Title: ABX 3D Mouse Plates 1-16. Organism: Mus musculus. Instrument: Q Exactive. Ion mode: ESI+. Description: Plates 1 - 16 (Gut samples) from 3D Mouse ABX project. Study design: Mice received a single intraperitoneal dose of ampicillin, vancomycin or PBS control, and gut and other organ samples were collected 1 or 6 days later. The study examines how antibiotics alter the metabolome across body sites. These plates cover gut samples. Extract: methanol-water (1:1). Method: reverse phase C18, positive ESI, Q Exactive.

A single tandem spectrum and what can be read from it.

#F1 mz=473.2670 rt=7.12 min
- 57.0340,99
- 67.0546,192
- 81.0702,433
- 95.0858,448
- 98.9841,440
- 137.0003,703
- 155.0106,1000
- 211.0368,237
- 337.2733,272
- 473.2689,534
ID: Tentative composition C29H38NaO4+. This ion alone may not settle the call.
Peaks:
  57.0340: C3H5O+
  67.0546: C5H7+
  81.0702: C6H9+
  95.0858: C7H11+
  211.0368: C11H8NaO3+
  473.2689: C29H38NaO4+ precursor
